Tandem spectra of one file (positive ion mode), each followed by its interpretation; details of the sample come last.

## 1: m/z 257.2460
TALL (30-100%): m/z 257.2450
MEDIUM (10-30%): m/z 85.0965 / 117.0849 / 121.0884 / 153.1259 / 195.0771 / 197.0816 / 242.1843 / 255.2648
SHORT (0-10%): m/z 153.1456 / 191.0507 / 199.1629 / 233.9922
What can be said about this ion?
Tentative composition C16H33O2+. A better scan would help confirm this. It comes off at 2.5 min.

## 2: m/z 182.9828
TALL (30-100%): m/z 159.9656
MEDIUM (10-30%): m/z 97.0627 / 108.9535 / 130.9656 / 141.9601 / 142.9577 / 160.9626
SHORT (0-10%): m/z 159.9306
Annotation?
Reads as inorganic or metal-containing ion. It comes off at 2.5 min.

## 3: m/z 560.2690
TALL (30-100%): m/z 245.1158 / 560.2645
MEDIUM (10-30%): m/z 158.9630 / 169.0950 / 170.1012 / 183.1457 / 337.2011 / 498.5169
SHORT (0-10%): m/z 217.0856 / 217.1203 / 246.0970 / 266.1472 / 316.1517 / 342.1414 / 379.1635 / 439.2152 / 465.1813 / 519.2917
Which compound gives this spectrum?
[M+H]+ of C27H37N5O8; probably CC(N)C(=O)N1CCCC1C(=O)NC(Cc1ccccc1)C(=O)N1CCCC1C(=O)NC(CCC(=O)O)C(=O)O or a near isomer. A better scan would help confirm this. It comes off at 2.5 min.
Chance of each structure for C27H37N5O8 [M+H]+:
- CC(N)C(=O)N1CCCC1C(=O)NC(Cc1ccccc1)C(=O)N1CCCC1C(=O)NC(CCC(=O)O)C(=O)O 72%
- something else 28%
Peak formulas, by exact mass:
- 560.2645 = C27H38N5O8+ precursor
- 439.2152 = C20H31N4O7+
- 245.1158 = C15H17O3+
- 217.1203 = C14H17O2+
- 217.0856 = C13H13O3+
- 170.1012 = C6H12N5O+

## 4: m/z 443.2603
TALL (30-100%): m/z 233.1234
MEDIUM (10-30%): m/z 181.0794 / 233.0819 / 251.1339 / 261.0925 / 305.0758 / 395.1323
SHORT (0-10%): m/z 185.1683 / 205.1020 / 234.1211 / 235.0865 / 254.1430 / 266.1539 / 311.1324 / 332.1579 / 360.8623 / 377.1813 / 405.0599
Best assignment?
The ion is C22H36N4NaO4+. A better scan would help confirm this. It comes off at 2.6 min.
Peak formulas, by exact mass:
- 311.1324 = C16H20N2NaO3+
- 261.0925 = C10H14N4NaO3+
- 251.1339 = C11H20N2NaO3+
- 235.0865 = C15H11N2O+
- 205.1020 = C16H13+

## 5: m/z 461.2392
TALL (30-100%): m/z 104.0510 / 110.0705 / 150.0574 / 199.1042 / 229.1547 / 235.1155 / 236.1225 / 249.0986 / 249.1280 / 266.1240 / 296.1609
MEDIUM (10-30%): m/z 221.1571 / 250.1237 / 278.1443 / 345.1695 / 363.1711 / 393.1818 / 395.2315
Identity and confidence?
Ion C20H37N4O6S+, likely [M+H]+ of C20H36N4O6S; structure open. A better scan would help confirm this. It comes off at 2.7 min.
Chance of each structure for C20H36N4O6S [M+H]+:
- CCC(C)C(NC(=O)C1CCCN1C(=O)C(CCSC)NC(=O)C(N)C(C)O)C(=O)O (in silico) 10%
- CSCCC(NC(=O)C(N)C(C)O)C(=O)N1CCCC1C(=O)NC(CC(C)C)C(=O)O (in silico) 5%
- something else 85%
Peak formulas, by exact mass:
- 229.1547 = C11H21N2O3+
- 221.1571 = C11H25O2S+
- 199.1042 = C4H15N4O5+
- 150.0574 = C5H12NO2S+
- 110.0705 = C5H8N3+
- 104.0510 = C4H10NS+

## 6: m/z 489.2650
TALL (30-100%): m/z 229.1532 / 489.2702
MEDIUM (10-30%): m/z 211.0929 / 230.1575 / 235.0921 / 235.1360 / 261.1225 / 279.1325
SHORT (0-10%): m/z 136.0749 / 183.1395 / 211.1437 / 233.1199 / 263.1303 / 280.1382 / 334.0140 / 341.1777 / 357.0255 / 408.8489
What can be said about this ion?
Tentatively CC(C)CC(N)C(=O)N1CCCC1C(=O)NC(Cc1ccc(O)cc1)C(=O)N1CCCC1C(=O)O or a related isomer (C25H36N4O6, [M+H]+). A better scan would help confirm this. It comes off at 2.7 min.
Chance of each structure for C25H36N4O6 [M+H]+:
- CC(C)CC(N)C(=O)N1CCCC1C(=O)NC(Cc1ccc(O)cc1)C(=O)N1CCCC1C(=O)O 24%
- CCC(C)C(N)C(=O)N1CCCC1C(=O)NC(Cc1ccc(O)cc1)C(=O)N1CCCC1C(=O)O (in silico) 4%
- something else 72%
Peak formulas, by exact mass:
- 489.2702 = C25H37N4O6+ precursor
- 279.1325 = C14H19N2O4+
- 263.1303 = C16H15N4+
- 261.1225 = C14H17N2O3+
- 235.0921 = C8H15N2O6+
- 229.1532 = C11H21N2O3+
- 211.1437 = C11H19N2O2+
- 211.0929 = C6H15N2O6+
- 136.0749 = C8H10NO+

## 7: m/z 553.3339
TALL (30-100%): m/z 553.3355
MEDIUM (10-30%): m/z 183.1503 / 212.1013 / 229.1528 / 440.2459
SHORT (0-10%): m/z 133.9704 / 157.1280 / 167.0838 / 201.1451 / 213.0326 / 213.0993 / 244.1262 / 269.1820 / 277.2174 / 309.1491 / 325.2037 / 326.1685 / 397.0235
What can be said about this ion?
Ion C26H45N6O7+, likely [M+H]+ of C26H44N6O7; structure open. A better scan would help confirm this. It comes off at 2.8 min.
Peak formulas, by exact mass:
- 553.3355 = C26H45N6O7+ precursor
- 440.2459 = C20H34N5O6+
- 325.2037 = C12H29N4O6+
- 309.1491 = C9H21N6O6+
- 277.2174 = C18H29O2+
- 229.1528 = C11H21N2O3+
- 212.1013 = C9H14N3O3+
- 201.1451 = C7H17N6O+
- 183.1503 = C10H19N2O+
- 167.0838 = C13H11+
- 133.9704 = C2NO6+

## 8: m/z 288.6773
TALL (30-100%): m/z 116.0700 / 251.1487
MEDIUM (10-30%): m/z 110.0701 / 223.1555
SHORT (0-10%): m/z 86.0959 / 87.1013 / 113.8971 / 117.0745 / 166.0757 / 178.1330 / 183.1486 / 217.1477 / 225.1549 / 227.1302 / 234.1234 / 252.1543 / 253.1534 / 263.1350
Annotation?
Fragments with one fitting formula: 86.0959 C5H12N+. It comes off at 2.8 min.

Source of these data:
Organism: Staphylococcus aureus
MS platform: maXis
Material: bacterial isolate extract
Extract: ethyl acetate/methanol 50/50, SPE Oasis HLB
Clinical group: atopic dermatitis
Dataset: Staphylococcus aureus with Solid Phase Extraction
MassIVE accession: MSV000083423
